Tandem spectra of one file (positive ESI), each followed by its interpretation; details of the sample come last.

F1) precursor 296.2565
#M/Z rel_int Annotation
296.2604 18.5 C18H34NO2+ (precursor)
279.2364 22.4
261.2197 39.0 C18H29O+ (loss of H2O + NH3)
251.1846 40.4
243.2136 43.9
163.1495 24.0
163.1107 27.4
149.0203 31.1
145.1007 32.3 C11H13+ (loss of C7H21NO2)
135.1177 31.2 C10H15+ (loss of C8H19NO2)
133.0844 38.7
121.0981 17.7
109.1014 43.4 C8H13+ (loss of C10H21NO2)
107.0840 36.1
105.0688 45.4 C8H9+ (loss of C10H25NO2)
101.0952 37.8 C6H13O+ (loss of C12H21NO)
95.0866 47.1 C7H11+
93.0713 28.5
91.0522 29.4
89.0605 100.0
87.0446 17.5 C4H7O2+
83.0862 36.7 C6H11+
81.0703 93.0 C6H9+
73.0287 89.4 C3H5O2+
69.0724 20.1
67.0552 45.0 C5H7+
57.0726 22.3
45.0364 38.7
Result: Tentative composition C18H34NO2+. This scan alone may not settle the call. Estimated probability 0.69. It comes off at 4.8 min.

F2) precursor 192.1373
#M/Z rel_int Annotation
192.1356 9.0
119.0451 76.4
118.0639 12.7 C8H8N+ (loss of C4H10O)
91.0536 100.0 C7H7+ (piece *c1cccc(C)c1)
72.0438 15.5 C3H6NO+ (loss of C9H12)
44.0168 5.2
Result: [M+H]+ of C12H17NO, probably DEET, CCN(CC)C(=O)c1cccc(C)c1. Estimated probability 0.79. It comes off at 4.9 min.
Possible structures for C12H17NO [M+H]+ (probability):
- DEET, CCN(CC)C(=O)c1cccc(C)c1: 79%
- something else: 21%

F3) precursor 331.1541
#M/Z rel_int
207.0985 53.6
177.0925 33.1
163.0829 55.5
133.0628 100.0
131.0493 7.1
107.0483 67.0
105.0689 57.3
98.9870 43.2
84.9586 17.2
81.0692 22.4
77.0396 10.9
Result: Composition C19H23O5+; not identified further. It comes off at 4.8 min.

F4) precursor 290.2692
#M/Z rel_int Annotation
290.2676 100.0 C16H36NO3+ (precursor)
273.1751 0.7
272.2522 6.2
228.2318 62.6 C14H30NO+ (loss of C2H6O2)
184.1957 1.6
159.0808 1.1
146.1130 2.9
102.0904 8.9 C5H12NO+ (loss of C11H24O2)
88.0766 9.5 C4H10NO+
83.0923 1.1
70.0662 10.3 C4H8N+
69.0699 1.3
69.0329 0.8
57.0705 3.1 C4H9+
45.0358 1.2
43.0569 2.0
42.0383 1.2
41.0430 1.4
Result: Ion C16H36NO3+, likely [M+H]+ of C16H35NO3; structure open. Estimated probability 0.78. It comes off at 4.8 min.
Possible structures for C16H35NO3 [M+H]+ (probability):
- N,N-bis(2-hydroxyethyl)dodecan-1-amine oxide, CCCCCCCCCCCC[N+]([O-])(CCO)CCO: 23%
- 2-[decyl-[2-(2-hydroxyethoxy)ethyl]amino]ethanol, CCCCCCCCCCN(CCO)CCOCCO: 21%
- 1-[bis(2-hydroxyethyl)amino]dodecan-2-ol, CCCCCCCCCCC(O)CN(CCO)CCO: 5%
- something else: 51%

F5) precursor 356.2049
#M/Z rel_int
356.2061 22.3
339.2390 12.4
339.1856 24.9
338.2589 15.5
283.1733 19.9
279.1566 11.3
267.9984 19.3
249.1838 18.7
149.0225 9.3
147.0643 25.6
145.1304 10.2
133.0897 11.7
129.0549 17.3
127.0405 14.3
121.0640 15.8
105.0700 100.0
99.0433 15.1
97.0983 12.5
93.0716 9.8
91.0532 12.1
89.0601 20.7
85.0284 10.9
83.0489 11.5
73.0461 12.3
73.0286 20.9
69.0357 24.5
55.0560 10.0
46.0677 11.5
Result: Fragments with one fitting formula: 105.0700 C8H9+, 89.0601 C4H9O2+, 85.0284 C4H5O2+, 73.0286 C3H5O2+. Often a marker: 89.0601 (polyethylene glycol unit); isomers are possible. Ranked ion formulas (unconfirmed): C18H30NO6+ (score 0.12, explains 62%). It comes off at 4.8 min.

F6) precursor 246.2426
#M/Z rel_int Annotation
246.2424 100.0 C14H32NO2+ (precursor)
228.2308 10.2 C14H30NO+ (loss of H2O)
228.0714 0.8
202.2221 1.0
106.0876 6.2
102.0916 3.9
91.0561 0.5
88.0760 12.6
70.0672 9.0
58.0688 0.5
57.0727 2.5
45.0361 0.7
44.0547 0.6
44.0520 0.7
43.0571 3.2
41.0424 2.1
Result: Composition C14H32NO2+; not identified further. This scan alone may not settle the call. Estimated probability 0.98. It comes off at 4.8 min.

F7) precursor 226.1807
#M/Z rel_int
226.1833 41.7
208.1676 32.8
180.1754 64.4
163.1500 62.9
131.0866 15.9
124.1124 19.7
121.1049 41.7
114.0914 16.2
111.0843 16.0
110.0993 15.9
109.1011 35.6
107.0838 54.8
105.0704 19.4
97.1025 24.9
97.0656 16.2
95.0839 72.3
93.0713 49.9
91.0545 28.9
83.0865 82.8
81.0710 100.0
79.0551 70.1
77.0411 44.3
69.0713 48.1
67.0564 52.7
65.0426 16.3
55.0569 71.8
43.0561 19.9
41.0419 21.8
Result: Composition C13H24NO2+; not identified further. This scan alone may not settle the call. It comes off at 4.9 min.

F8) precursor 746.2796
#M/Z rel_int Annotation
683.1674 16.1
517.2181 10.5
517.1930 43.8 C23H33O13+
517.1678 12.3 C26H29O11+
487.1834 10.2
367.1137 8.9 C28H15O+
341.1424 42.7 C13H25O10+
323.1320 63.7 C13H23O9+
311.1271 12.2 C19H19O4+
291.1062 11.8 C12H19O8+
291.0955 6.6
266.0952 10.1 C20H12N+
177.0550 100.0 C10H9O3+
145.0343 3.7
145.0275 25.1 C9H5O2+
137.0596 7.2 C8H9O2+
Result: Ion C40H44NO13+, likely [M+NH4]+ of C40H40O13; structure open. This scan alone may not settle the call. Estimated probability 0.89. It comes off at 4.9 min.
Possible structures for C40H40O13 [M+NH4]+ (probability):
- COc1cc(C=CC(=O)OCCC(O)c2cc(OC)c3c(c2)C(COC(=O)C=Cc2ccc(O)c(OC)c2)C(c2ccc(O)c(OC)c2)O3)ccc1O (in silico): 11%
- COc1cc(C=CC(=O)OCC=Cc2ccc(OC(COC(=O)C=Cc3ccc(O)c(OC)c3)C(O)c3ccc(O)c(OC)c3)c(OC)c2)ccc1O (in silico): 4%
- something else: 85%

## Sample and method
Source given for the study: unidentified soil organisms
MS platform: TripleTOF 5600
Run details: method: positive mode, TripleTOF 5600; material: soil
Project: Nitrogen deposition soil samples
